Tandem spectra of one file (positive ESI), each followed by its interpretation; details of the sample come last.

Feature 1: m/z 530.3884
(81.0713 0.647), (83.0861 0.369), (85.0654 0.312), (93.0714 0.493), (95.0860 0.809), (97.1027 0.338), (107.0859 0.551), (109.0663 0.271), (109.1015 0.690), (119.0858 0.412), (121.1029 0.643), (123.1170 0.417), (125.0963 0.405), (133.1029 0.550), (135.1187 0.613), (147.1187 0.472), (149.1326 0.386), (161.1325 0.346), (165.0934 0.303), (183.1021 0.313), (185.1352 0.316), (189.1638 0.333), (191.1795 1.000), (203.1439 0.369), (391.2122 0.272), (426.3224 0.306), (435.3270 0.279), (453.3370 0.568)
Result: Low-mass fragments fit 161.1325 C12H17+, 149.1326 C11H17+, 123.1170 C9H15+, 119.0858 C9H11+, 109.1015 C8H13+, 107.0859 C8H11+, 95.0860 C7H11+, 85.0654 C5H9O+, 83.0861 C6H11+. No confident formula. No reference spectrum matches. Elutes at 350 s.

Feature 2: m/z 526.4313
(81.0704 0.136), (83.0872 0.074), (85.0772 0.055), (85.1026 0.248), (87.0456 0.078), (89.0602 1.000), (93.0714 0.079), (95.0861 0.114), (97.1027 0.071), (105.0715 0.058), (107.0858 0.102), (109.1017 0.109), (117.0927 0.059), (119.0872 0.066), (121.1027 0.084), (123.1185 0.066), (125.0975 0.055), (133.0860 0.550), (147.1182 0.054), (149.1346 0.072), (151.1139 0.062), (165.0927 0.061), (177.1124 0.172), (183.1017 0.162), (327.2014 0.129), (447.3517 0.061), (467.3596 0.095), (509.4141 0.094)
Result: Likely formula C27H56O8 ([M+NH4]+, ion C27H60NO8+). Likely class: Organooxygen compounds. This scan alone may not settle the call. Elutes at 354 s.
Candidates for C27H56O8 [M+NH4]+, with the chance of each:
  CCCCCCCCCCCCCOCCOCCOCCOCCOCCOCCOCCO (30%)
  CC(C)CCCCCCCCCCOCCOCCOCCOCCOCCOCCOCCO (14%)
  not listed (56%)
Assigned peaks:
  81.0704 C6H9+
  95.0861 C7H11+
  107.0858 C8H11+
  109.1017 C8H13+
  183.1017 C10H15O3+
  327.2014 C14H31O8+
  467.3596 C24H51O8+ (loss of C3H9N)

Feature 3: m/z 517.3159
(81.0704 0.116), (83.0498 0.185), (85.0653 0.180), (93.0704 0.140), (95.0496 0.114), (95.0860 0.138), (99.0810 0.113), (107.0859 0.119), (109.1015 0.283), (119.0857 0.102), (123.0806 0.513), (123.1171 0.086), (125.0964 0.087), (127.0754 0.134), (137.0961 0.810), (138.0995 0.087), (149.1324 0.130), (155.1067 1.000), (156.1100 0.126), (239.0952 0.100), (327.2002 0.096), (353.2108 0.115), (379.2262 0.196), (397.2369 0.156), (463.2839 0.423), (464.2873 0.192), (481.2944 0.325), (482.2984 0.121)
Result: Likely formula C30H44O7 ([M+H]+, ion C30H45O7+). Elutes at 349 s.
Candidates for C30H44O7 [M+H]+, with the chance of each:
  Cucurbitacin D, CC(C)(O)C=CC(=O)C(C)(O)C1C(O)CC2(C)C3CC=C4C(CC(O)C(=O)C4(C)C)C3(C)C(=O)CC12C (17%)
  Saponaceolide O, C=C1CCC(CCC2CCC3(OC2)OC2(O)CCC3(C)OC2(C)C)C(C)(C)C1C(=O)CC1=CCOC1=O (5%)
  not listed (78%)
Assigned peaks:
  81.0704 C6H9+
  83.0498 C5H7O+
  85.0653 C5H9O+
  93.0704 C7H9+
  95.0496 C6H7O+
  95.0860 C7H11+
  99.0810 C6H11O+
  107.0859 C8H11+
  109.1015 C8H13+
  119.0857 C9H11+
  123.1171 C9H15+
  127.0754 C7H11O2+
  137.0961 C9H13O+
  149.1324 C11H17+
  155.1067 C9H15O2+
  353.2108 C23H29O3+
  397.2369 C25H33O4+
  463.2839 C30H39O4+ (loss of 3 H2O)
  481.2944 C30H41O5+ (loss of 2 H2O)

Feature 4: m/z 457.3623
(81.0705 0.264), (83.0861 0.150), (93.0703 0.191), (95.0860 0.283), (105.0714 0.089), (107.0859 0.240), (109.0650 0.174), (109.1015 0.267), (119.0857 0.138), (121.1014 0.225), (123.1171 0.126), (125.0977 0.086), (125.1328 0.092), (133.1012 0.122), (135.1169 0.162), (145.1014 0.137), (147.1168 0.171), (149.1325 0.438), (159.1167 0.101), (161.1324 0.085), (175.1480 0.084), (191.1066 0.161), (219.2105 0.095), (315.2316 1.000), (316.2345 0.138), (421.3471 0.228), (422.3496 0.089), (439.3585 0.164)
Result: Low-mass fragments fit 161.1324 C12H17+, 159.1167 C12H15+, 149.1325 C11H17+, 147.1168 C11H15+, 145.1014 C11H13+, 135.1169 C10H15+, 125.1328 C9H17+, 123.1171 C9H15+, 119.0857 C9H11+, 109.1015 C8H13+, 109.0650 C7H9O+, 107.0859 C8H11+, 95.0860 C7H11+, 93.0703 C7H9+, 83.0861 C6H11+, 81.0705 C6H9+. No confident formula. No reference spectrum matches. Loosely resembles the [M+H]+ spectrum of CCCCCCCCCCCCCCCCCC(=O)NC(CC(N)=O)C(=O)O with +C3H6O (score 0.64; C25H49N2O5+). Elutes at 348 s.

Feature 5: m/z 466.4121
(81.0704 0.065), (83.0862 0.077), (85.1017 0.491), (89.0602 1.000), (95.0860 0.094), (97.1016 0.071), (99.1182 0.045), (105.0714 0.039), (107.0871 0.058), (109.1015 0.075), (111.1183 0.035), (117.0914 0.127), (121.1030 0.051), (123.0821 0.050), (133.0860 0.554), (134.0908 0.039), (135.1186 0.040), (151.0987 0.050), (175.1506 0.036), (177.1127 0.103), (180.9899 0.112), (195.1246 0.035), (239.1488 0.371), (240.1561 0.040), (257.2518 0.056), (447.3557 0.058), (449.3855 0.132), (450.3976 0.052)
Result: [M+NH4]+ of C25H52O6; a weak lead is CCCCCCCCCCCCCCCOCCOCCOCCOCCOCCO or something close to it. Likely class: Organooxygen compounds. Elutes at 352 s.
Candidates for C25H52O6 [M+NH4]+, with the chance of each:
  CCCCCCCCCCCCCCCOCCOCCOCCOCCOCCO (51%)
  not listed (49%)
Assigned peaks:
  81.0704 C6H9+
  83.0862 C6H11+
  85.1017 C6H13+
  95.0860 C7H11+
  97.1016 C7H13+
  109.1015 C8H13+
  117.0914 C6H13O2+
  239.1488 C10H23O6+
  449.3855 C25H53O6+ (loss of NH3)

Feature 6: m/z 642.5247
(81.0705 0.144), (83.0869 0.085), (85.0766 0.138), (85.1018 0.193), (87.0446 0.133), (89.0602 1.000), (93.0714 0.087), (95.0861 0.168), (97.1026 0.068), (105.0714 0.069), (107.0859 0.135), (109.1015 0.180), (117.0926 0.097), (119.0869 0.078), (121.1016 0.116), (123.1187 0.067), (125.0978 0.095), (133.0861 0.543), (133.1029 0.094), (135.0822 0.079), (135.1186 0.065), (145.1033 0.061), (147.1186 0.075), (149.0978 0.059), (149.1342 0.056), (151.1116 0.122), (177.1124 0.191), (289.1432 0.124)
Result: Low-mass fragments fit 109.1015 C8H13+, 107.0859 C8H11+, 95.0861 C7H11+, 89.0602 C4H9O2+, 87.0446 C4H7O2+, 85.1018 C6H13+, 85.0766 C4H9N2+, 81.0705 C6H9+. Commonly read as 89.0602 (polyethylene glycol unit), though other structures fit. No confident formula. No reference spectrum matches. Elutes at 354 s.

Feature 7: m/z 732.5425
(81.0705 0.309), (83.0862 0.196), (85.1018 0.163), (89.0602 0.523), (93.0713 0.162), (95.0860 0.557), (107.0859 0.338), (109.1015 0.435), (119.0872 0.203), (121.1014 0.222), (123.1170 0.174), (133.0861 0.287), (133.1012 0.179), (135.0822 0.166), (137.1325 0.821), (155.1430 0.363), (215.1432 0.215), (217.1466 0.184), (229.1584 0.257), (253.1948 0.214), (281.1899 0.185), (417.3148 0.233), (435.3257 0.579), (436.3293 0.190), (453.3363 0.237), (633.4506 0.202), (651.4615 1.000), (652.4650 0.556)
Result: Low-mass fragments fit 155.1430 C10H19O+, 137.1325 C10H17+, 123.1170 C9H15+, 109.1015 C8H13+, 107.0859 C8H11+, 95.0860 C7H11+, 89.0602 C4H9O2+, 85.1018 C6H13+, 83.0862 C6H11+, 81.0705 C6H9+. Commonly read as 89.0602 (polyethylene glycol unit), though other structures fit. No confident formula. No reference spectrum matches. Elutes at 351 s.

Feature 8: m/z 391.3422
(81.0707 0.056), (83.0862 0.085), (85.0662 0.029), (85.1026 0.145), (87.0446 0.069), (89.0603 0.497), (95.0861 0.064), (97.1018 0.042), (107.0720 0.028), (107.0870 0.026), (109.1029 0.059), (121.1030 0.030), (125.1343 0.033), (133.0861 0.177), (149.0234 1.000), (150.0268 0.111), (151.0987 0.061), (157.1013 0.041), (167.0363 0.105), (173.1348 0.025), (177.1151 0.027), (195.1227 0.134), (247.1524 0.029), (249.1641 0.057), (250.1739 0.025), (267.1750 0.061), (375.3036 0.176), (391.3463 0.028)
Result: Composition C22H47O5+; not identified further. Elutes at 347 s.

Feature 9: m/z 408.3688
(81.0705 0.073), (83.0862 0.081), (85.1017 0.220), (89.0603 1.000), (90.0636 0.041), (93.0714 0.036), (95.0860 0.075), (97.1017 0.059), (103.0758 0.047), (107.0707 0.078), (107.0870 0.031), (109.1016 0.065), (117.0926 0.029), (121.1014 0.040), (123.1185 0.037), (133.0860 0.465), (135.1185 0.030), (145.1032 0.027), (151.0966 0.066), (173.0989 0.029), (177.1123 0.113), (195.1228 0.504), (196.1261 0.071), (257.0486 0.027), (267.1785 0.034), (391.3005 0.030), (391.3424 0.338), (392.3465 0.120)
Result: [M+NH4]+ of C22H46O5; a weak lead is 2-[2-[2-(2-tetradecoxyethoxy)ethoxy]ethoxy]ethanol, CCCCCCCCCCCCCCOCCOCCOCCOCCO or something close to it. Likely class: Organooxygen compounds. Elutes at 349 s.
Candidates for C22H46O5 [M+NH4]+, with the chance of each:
  2-[2-[2-(2-tetradecoxyethoxy)ethoxy]ethoxy]ethanol, CCCCCCCCCCCCCCOCCOCCOCCOCCO (68%)
  not listed (32%)
Assigned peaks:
  81.0705 C6H9+
  83.0862 C6H11+
  85.1017 C6H13+
  95.0860 C7H11+
  97.1017 C7H13+
  103.0758 C5H11O2+
  107.0707 C4H11O3+
  109.1016 C8H13+
  151.0966 C6H15O4+
  195.1228 C8H19O5+
  391.3424 C22H47O5+ (loss of NH3)

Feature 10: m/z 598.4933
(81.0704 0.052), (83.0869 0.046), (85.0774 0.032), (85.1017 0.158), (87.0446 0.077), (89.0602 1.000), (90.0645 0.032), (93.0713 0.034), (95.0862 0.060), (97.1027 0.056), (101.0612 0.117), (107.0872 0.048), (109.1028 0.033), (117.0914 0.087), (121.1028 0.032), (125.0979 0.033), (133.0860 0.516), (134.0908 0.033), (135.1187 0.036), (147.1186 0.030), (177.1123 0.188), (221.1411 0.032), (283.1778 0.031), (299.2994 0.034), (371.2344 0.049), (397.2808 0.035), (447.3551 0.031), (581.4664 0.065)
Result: Low-mass fragments fit 117.0914 C6H13O2+, 95.0862 C7H11+, 89.0602 C4H9O2+, 87.0446 C4H7O2+, 85.1017 C6H13+, 81.0704 C6H9+. Commonly read as 89.0602 (polyethylene glycol unit), though other structures fit. No confident formula. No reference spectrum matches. Elutes at 353 s.

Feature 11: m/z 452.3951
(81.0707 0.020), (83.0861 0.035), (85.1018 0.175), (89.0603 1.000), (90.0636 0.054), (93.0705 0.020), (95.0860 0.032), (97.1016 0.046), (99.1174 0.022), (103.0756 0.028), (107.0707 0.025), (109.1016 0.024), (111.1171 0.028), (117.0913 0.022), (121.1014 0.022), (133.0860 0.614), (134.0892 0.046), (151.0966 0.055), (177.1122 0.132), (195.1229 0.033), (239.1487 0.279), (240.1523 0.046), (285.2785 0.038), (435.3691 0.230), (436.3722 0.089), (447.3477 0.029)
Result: [M+NH4]+ of C24H50O6; a weak lead is CCCCCCCCCCCCCCOCCOCCOCCOCCOCCO or something close to it. Likely class: Organooxygen compounds. Elutes at 348 s.
Candidates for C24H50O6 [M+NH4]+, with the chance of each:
  CCCCCCCCCCCCCCOCCOCCOCCOCCOCCO (54%)
  not listed (46%)
Assigned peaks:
  85.1018 C6H13+
  97.1016 C7H13+
  151.0966 C6H15O4+
  239.1487 C10H23O6+
  435.3691 C24H51O6+ (loss of NH3)

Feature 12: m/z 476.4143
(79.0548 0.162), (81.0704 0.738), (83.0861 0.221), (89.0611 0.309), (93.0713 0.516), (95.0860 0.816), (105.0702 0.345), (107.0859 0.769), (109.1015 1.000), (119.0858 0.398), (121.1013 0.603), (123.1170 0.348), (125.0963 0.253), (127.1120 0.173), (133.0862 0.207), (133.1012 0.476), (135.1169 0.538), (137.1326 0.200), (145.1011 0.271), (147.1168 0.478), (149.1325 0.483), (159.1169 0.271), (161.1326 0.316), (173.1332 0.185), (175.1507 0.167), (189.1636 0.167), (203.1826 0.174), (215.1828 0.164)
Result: Low-mass fragments fit 173.1332 C13H17+, 161.1326 C12H17+, 159.1169 C12H15+, 149.1325 C11H17+, 147.1168 C11H15+, 145.1011 C11H13+, 137.1326 C10H17+, 135.1169 C10H15+, 127.1120 C8H15O+, 123.1170 C9H15+, 119.0858 C9H11+, 109.1015 C8H13+, 107.0859 C8H11+, 105.0702 C8H9+, 95.0860 C7H11+, 83.0861 C6H11+, 81.0704 C6H9+, 79.0548 C6H7+. No confident formula. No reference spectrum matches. Elutes at 352 s.

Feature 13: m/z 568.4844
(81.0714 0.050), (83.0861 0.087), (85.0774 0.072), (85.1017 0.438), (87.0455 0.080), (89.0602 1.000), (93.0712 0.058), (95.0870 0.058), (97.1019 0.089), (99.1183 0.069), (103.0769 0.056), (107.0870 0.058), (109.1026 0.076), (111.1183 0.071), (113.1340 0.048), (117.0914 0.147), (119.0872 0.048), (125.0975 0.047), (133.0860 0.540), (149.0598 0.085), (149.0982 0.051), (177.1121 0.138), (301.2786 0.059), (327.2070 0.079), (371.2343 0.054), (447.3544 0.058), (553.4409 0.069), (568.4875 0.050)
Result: Low-mass fragments fit 117.0914 C6H13O2+, 97.1019 C7H13+, 89.0602 C4H9O2+, 85.1017 C6H13+, 83.0861 C6H11+. Commonly read as 89.0602 (polyethylene glycol unit), though other structures fit. No confident formula. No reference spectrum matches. Elutes at 355 s.

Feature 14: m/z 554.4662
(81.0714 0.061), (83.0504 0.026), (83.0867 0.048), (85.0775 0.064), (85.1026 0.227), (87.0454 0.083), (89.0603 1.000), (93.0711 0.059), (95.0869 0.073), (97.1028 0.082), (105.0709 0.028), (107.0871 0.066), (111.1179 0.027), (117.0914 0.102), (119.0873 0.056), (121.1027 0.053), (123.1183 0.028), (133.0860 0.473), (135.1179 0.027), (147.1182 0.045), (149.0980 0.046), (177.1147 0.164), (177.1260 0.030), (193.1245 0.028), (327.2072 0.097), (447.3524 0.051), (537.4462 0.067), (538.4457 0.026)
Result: Low-mass fragments fit 117.0914 C6H13O2+, 89.0603 C4H9O2+. Commonly read as 89.0603 (polyethylene glycol unit), though other structures fit. No confident formula. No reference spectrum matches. Elutes at 355 s.

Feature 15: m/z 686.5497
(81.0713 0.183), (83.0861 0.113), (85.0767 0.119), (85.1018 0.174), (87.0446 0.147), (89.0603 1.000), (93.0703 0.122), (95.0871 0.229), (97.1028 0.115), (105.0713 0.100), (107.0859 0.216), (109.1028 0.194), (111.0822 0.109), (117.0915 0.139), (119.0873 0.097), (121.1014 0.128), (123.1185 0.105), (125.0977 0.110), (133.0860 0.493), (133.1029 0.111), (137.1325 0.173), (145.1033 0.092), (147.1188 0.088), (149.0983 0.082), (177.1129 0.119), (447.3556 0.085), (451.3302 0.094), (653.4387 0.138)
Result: Low-mass fragments fit 137.1325 C10H17+, 117.0915 C6H13O2+, 107.0859 C8H11+, 93.0703 C7H9+, 89.0603 C4H9O2+, 87.0446 C4H7O2+, 85.1018 C6H13+, 85.0767 C4H9N2+, 83.0861 C6H11+. Commonly read as 89.0603 (polyethylene glycol unit), though other structures fit. No confident formula. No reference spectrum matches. Elutes at 353 s.

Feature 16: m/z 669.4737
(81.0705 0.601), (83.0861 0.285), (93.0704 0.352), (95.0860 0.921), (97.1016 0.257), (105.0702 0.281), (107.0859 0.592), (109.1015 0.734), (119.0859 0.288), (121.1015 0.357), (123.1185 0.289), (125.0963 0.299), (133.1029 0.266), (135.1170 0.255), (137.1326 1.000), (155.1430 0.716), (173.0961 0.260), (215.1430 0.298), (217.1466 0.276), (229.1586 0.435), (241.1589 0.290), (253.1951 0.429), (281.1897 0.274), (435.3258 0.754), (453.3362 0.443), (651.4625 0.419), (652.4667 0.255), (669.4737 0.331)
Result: Neutral losses: H2O to 651.4625. Tentative formulas, best first: C41H65O7+ (score 0.87, explains 96%). If right, neutral C41H64O7, [M+H]+. Assuming C41H65O7+: fragments: 651.4625 C41H63O6+, 453.3362 C30H45O3+, 435.3258 C30H43O2+, 281.1897 C20H25O+, 253.1951 C19H25+, 241.1589 C17H21O+, 229.1586 C16H21O+, 215.1430 C15H19O+, 173.0961 C12H13O+, 155.1430 C10H19O+, 137.1326 C10H17+, 135.1170 C10H15+, 119.0859 C9H11+, 109.1015 C8H13+, 107.0859 C8H11+, 105.0702 C8H9+, 97.1016 C7H13+, 95.0860 C7H11+, 93.0704 C7H9+, 83.0861 C6H11+, 81.0705 C6H9+. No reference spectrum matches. Elutes at 349 s.

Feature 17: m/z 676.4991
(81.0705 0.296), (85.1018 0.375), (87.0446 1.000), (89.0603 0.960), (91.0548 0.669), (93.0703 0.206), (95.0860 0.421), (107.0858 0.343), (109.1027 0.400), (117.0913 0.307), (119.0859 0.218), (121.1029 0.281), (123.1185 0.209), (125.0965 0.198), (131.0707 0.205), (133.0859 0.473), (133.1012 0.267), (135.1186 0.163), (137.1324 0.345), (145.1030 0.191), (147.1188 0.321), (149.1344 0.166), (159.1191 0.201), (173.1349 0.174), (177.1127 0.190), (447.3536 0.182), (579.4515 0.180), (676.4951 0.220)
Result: [M+NH4]+ of C36H66O10; a weak lead is CCCCCCCCCCCCc1ccc(OCCOCCOCCOCCOCCOCCOCCOCCOCCO)cc1 or something close to it. This scan alone may not settle the call. Elutes at 348 s.
Candidates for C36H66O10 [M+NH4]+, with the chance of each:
  CCCCCCCCCCCCc1ccc(OCCOCCOCCOCCOCCOCCOCCOCCOCCO)cc1 (25%)
  not listed (75%)
Assigned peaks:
  81.0705 C6H9+
  85.1018 C6H13+
  87.0446 C4H7O2+
  91.0548 C7H7+
  93.0703 C7H9+
  95.0860 C7H11+
  107.0858 C8H11+
  117.0913 C6H13O2+
  119.0859 C9H11+
  131.0707 C6H11O3+
  137.1324 C10H17+
  579.4515 C34H61NO6+•
  676.4951 precursor

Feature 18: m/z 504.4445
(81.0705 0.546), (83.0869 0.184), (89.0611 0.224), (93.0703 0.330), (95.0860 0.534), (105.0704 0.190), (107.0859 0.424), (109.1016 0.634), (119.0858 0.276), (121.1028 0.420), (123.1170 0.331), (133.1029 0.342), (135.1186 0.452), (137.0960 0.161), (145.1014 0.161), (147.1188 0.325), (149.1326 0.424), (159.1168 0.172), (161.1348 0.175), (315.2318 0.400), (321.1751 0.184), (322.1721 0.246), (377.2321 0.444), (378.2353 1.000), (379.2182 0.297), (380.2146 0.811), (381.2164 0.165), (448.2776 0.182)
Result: Low-mass fragments fit 159.1168 C12H15+, 149.1326 C11H17+, 145.1014 C11H13+, 123.1170 C9H15+, 119.0858 C9H11+, 109.1016 C8H13+, 107.0859 C8H11+, 105.0704 C8H9+, 95.0860 C7H11+, 93.0703 C7H9+, 81.0705 C6H9+. No confident formula. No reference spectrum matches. Elutes at 351 s.

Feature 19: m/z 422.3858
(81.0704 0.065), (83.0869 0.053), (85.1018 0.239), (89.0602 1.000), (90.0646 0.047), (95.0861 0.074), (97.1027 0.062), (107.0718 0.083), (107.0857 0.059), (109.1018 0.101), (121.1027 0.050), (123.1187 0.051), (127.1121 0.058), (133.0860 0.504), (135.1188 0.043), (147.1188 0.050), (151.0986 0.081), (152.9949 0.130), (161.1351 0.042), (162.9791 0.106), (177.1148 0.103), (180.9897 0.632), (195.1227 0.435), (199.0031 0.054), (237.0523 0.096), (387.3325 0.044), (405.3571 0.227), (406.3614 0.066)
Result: [M+NH4]+ of C23H48O5; a weak lead is 2-[2-[2-(2-pentadecoxyethoxy)ethoxy]ethoxy]ethanol, CCCCCCCCCCCCCCCOCCOCCOCCOCCO or something close to it. Elutes at 353 s.
Candidates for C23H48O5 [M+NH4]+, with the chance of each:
  2-[2-[2-(2-pentadecoxyethoxy)ethoxy]ethoxy]ethanol, CCCCCCCCCCCCCCCOCCOCCOCCOCCO (42%)
  not listed (58%)
Assigned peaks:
  81.0704 C6H9+
  85.1018 C6H13+
  95.0861 C7H11+
  107.0857 C8H11+
  109.1018 C8H13+
  127.1121 C8H15O+
  195.1227 C8H19O5+
  405.3571 C23H49O5+ (loss of NH3)

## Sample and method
Listed for the study as a whole: Homo sapiens, environmental samples
Instrument: Orbitrap (Q-Exactive)
Study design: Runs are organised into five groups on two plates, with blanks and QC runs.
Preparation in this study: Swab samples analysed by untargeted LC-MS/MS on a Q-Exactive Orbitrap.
Run details: material: swab
Accession: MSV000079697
